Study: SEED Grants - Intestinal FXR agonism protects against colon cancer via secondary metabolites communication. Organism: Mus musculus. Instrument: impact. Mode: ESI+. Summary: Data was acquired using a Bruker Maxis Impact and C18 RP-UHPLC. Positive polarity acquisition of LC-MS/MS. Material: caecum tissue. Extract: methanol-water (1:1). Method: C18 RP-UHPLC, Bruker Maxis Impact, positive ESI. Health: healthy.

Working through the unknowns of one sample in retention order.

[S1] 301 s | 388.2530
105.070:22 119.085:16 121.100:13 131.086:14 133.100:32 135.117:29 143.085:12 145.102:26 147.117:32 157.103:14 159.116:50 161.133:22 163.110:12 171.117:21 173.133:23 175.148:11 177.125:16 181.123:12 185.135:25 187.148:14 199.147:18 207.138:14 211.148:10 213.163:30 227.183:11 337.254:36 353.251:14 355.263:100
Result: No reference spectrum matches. No formula scored well. Fragments with one fitting formula: 135.117 C10H15+.

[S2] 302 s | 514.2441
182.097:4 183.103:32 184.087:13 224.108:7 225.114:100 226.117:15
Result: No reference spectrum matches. Formula candidates: C25H40NO8S+, score 0.09.

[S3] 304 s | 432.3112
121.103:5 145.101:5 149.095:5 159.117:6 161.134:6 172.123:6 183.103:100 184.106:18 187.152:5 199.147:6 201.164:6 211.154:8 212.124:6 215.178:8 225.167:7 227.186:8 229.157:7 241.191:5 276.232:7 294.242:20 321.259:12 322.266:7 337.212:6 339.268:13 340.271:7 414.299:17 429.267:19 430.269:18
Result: Tentative composition C26H42NO4+. Confidence 0.80.
Peaks:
145.101: C11H13+
149.095: C10H13O+
159.117: C12H15+
183.103: C10H15O3+
199.147: C15H19+
201.164: C15H21+
215.178: C16H23+
229.157: C16H21O+
276.232: C18H30NO+
294.242: C18H32NO2+
321.259: C24H33+
337.212: C23H29O2+
339.268: C24H35O+
414.299: C26H40NO3+

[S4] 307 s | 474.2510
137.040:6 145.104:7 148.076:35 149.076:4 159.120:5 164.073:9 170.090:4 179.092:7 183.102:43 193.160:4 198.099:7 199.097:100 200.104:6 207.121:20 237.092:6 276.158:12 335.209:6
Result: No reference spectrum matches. Formula candidates: C23H40NO7S+, score 0.19.

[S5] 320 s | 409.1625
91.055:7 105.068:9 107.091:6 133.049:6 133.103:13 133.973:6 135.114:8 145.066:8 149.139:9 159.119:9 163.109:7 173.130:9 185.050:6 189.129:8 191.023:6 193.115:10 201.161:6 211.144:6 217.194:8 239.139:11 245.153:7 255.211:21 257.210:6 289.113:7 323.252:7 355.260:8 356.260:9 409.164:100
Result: Tentative composition C22H26NaO6+. This scan alone may not settle the call.

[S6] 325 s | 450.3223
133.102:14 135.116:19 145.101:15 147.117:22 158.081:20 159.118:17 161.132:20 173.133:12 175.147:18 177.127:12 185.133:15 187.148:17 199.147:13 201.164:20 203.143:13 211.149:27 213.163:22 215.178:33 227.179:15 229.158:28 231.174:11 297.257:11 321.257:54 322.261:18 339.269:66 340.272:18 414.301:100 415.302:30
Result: Likely Glycoursodeoxycholic acid, CC(CCC(=O)NCC(=O)O)C1CCC2C3C(O)CC4CC(O)CCC4(C)C3CCC12C (C26H43NO5, [M+H]+). Confidence 0.82.
Candidates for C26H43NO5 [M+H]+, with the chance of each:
0.82 Glycoursodeoxycholic acid, CC(CCC(=O)NCC(=O)O)C1CCC2C3C(O)CC4CC(O)CCC4(C)C3CCC12C
0.03 glycodeoxycholic acid, CC(CCC(=O)NCC(=O)O)C1CCC2C3CCC4CC(O)CCC4(C)C3CC(O)C12C
0.15 none of these
Peaks:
133.102: C10H13+
135.116: C10H15+
145.101: C11H13+
147.117: C11H15+
158.081: C7H12NO3+ (*C(C)CCC(=O)NCC(=O)O)
159.118: C12H15+
161.132: C12H17+
173.133: C13H17+
175.147: C13H19+
177.127: C12H17O+
185.133: C14H17+
187.148: C14H19+
199.147: C15H19+
201.164: C15H21+
203.143: C14H19O+
211.149: C16H19+
213.163: C16H21+
215.178: C16H23+
227.179: C17H23+
229.158: C16H21O+
231.174: C16H23O+
297.257: C22H33+
321.257: C24H33+
339.269: C24H35O+
414.301: C26H40NO3+

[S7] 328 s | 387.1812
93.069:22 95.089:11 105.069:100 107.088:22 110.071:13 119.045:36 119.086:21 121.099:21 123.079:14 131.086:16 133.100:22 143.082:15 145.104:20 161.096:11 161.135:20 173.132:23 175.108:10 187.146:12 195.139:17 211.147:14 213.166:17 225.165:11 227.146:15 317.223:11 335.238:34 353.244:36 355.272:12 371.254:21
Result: Tentative composition C22H27O6+. Confidence 0.52.
Peaks:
93.069: C7H9+
105.069: C8H9+
119.086: C9H11+
123.079: C8H11O+
131.086: C10H11+
133.100: C10H13+
161.096: C11H13O+
173.132: C13H17+
187.146: C14H19+
195.139: C12H19O2+
211.147: C16H19+
225.165: C17H21+

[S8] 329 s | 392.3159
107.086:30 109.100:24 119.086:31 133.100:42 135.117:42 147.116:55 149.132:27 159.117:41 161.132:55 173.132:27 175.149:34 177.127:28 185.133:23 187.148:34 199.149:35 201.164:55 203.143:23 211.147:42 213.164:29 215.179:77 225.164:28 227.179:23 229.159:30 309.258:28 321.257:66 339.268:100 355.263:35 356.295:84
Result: [M+H]+ of C24H41NO3; a weak lead is CC(CCC(N)=O)C1CCC2C3CCC4CC(O)CCC4(C)C3CC(O)C12C or something close to it. Confidence 0.52.
Candidates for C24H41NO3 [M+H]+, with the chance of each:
0.38 CC(CCC(N)=O)C1CCC2C3CCC4CC(O)CCC4(C)C3CC(O)C12C
0.11 CC(CCC(N)=O)C1CCC2C3C(O)CC4CC(O)CCC4(C)C3CCC12C
0.51 none of these
Peaks:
107.086: C8H11+
109.100: C8H13+
119.086: C9H11+
133.100: C10H13+
135.117: C10H15+
147.116: C11H15+
149.132: C11H17+
159.117: C12H15+
161.132: C12H17+
173.132: C13H17+
175.149: C13H19+
177.127: C12H17O+
185.133: C14H17+
187.148: C14H19+
199.149: C15H19+
201.164: C15H21+
203.143: C14H19O+
211.147: C16H19+
213.164: C16H21+
215.179: C16H23+
309.258: C23H33+
321.257: C24H33+
339.268: C24H35O+
356.295: C24H38NO+

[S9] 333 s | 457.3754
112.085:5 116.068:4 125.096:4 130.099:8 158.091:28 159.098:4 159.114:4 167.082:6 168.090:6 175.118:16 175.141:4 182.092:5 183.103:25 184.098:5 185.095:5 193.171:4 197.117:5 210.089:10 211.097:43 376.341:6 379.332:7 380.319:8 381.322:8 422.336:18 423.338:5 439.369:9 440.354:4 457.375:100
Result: Tentative composition C24H49N4O4+. Confidence 0.54.
Peaks:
112.085: C5H10N3+
125.096: C8H13O+
158.091: C6H12N3O2+
159.114: C7H15N2O2+
167.082: C8H11N2O2+
175.118: C6H15N4O2+
182.092: C8H12N3O2+
184.098: C9H14NO3+
185.095: C13H13O+
193.171: C12H21N2+
197.117: C11H17O3+
376.341: C21H46NO4+
379.332: C23H43N2O2+
380.319: C23H42NO3+
381.322: C21H41N4O2+
422.336: C24H44N3O3+
457.375: precursor

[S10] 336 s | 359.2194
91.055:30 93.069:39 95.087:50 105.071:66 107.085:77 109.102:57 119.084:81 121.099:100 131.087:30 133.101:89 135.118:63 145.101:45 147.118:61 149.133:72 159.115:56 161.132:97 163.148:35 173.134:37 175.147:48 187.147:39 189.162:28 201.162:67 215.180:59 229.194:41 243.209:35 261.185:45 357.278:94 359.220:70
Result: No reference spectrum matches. No formula scored well. Fragments with one fitting formula: 149.133 C11H17+, 135.118 C10H15+, 109.102 C8H13+, 95.087 C7H11+.

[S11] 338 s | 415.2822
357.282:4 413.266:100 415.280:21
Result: Ion formula C24H40NaO4+; adduct and structure open.

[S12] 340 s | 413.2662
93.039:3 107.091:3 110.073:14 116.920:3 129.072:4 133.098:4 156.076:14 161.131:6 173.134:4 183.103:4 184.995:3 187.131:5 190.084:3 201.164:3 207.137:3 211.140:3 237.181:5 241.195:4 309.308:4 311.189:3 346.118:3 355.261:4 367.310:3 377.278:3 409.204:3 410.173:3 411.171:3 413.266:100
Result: Tentative composition C24H38NaO4+. This scan alone may not settle the call.

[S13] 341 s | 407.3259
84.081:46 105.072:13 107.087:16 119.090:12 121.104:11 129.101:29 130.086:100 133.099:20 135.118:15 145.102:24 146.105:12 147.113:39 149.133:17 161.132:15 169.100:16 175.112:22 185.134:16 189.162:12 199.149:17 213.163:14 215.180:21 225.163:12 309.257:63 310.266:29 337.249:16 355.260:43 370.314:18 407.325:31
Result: Tentatively the lipid FA 18:3 amide of lysine (C24H42N2O3, [M+H]+). Confidence 0.66.
Peaks:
84.081: C5H10N+
107.087: C8H11+
129.101: C6H13N2O+
130.086: C6H12NO2+
133.099: C10H13+
135.118: C10H15+
145.102: C11H13+
147.113: C6H15N2O2+
149.133: C11H17+
161.132: C12H17+
169.100: C13H13+
175.112: C12H15O+
185.134: C14H17+
189.162: C14H21+
199.149: C15H19+
213.163: C16H21+
215.180: C16H23+
309.257: C23H33+
337.249: C19H33N2O3+
407.325: precursor

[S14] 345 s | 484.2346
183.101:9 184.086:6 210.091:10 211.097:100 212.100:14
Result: [M+H]+ of C28H29N5O3; a weak lead is CN(C(=O)Oc1cccc(-c2ccc(N3CCOCC3)cc2)c1)C1(c2ccnc(C#N)n2)CCCC1 or something close to it. Confidence 0.51.
Peaks:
183.101: C10H15O3+
184.086: C11H10N3+
210.091: C14H12NO+
211.097: C12H11N4+

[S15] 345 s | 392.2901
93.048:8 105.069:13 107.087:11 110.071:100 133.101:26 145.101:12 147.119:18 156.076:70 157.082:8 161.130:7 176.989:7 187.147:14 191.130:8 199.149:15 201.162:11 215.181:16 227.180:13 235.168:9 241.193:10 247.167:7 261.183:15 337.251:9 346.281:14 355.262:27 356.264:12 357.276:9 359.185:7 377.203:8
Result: Ion C22H38N3O3+, likely [M+H]+ of C22H37N3O3; structure open. Confidence 0.80.
Peaks:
105.069: C8H9+
107.087: C8H11+
110.071: C5H8N3+
133.101: C10H13+
145.101: C11H13+
156.076: C6H10N3O2+
161.130: C12H17+
187.147: C14H19+
199.149: C15H19+
201.162: C15H21+
215.181: C16H23+
227.180: C17H23+
235.168: C15H23O2+
247.167: C16H23O2+
261.183: C17H25O2+
346.281: C21H36N3O+

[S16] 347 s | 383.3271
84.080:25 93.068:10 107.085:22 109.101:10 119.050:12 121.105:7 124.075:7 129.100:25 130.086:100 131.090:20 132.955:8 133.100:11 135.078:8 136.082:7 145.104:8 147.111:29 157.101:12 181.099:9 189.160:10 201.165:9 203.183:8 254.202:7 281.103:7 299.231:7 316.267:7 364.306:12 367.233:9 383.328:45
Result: Tentatively the lipid FA 16:1 amide of lysine (C22H42N2O3, [M+H]+). This scan alone may not settle the call. Confidence 0.54.
Peaks:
84.080: C5H10N+
93.068: C7H9+
107.085: C8H11+
109.101: C8H13+
119.050: C8H7O+
124.075: C7H10NO+
129.100: C6H13N2O+
130.086: C6H12NO2+
133.100: C10H13+
135.078: C4H11N2O3+
147.111: C6H15N2O2+
157.101: C12H13+
181.099: C14H13+
189.160: C9H21N2O2+
201.165: C15H21+
299.231: C16H31N2O3+
383.328: precursor

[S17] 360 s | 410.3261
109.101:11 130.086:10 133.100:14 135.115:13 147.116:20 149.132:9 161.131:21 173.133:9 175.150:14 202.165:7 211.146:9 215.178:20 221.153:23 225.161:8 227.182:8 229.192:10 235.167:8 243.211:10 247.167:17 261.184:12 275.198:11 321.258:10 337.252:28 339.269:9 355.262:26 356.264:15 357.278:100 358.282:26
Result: Ion C24H44NO4+, likely [M+NH4]+ of C24H40O4; structure open. Confidence 0.85.
Candidates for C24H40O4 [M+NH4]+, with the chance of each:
0.11 Deoxycholic acid, CC(CCC(=O)O)C1CCC2C3CCC4CC(O)CCC4(C)C3CC(O)C12C
0.03 Avideoxycholic acid, CC(CCC(=O)O)C1C(O)CC2C3CCC4CC(O)CCC4(C)C3CCC21C
0.03 Isodeoxycholic acid, CC(CCC(=O)O)C1CCC2C3C(O)CC4CCCCC4(C)C3CC(O)C12C
0.83 none of these
Peaks:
109.101: C8H13+
133.100: C10H13+
135.115: C10H15+
147.116: C11H15+
149.132: C11H17+
161.131: C12H17+
173.133: C13H17+
175.150: C13H19+
211.146: C16H19+
215.178: C16H23+
221.153: C14H21O2+
225.161: C17H21+
235.167: C15H23O2+
321.258: C24H33+
339.269: C24H35O+
357.278: C24H37O2+

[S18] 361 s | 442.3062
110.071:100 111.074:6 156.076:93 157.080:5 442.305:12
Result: Tentatively the lipid FA 20:4 amide of histidine (C26H39N3O3, [M+H]+). Confidence 0.57.
Peaks:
110.071: C5H8N3+
156.076: C6H10N3O2+
442.305: precursor

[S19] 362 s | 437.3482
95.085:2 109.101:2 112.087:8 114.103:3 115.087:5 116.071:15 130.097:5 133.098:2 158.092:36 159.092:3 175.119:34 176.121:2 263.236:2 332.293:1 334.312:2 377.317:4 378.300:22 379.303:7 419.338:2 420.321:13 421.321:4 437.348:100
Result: Probably FA 18:2 amide of arginine, C24H44N4O3, as [M+H]+. Confidence 0.74.
Peaks:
95.085: C7H11+
109.101: C8H13+
112.087: C5H10N3+
114.103: C5H12N3+
115.087: C5H11N2O+
116.071: C5H10NO2+
130.097: C5H12N3O+
133.098: C5H13N2O2+
158.092: C6H12N3O2+
159.092: C10H11N2+
175.119: C6H15N4O2+
263.236: C18H31O+
334.312: C22H40NO+
377.317: C23H41N2O2+
378.300: C23H40NO3+
419.338: C24H43N4O2+
420.321: C24H42N3O3+
437.348: precursor
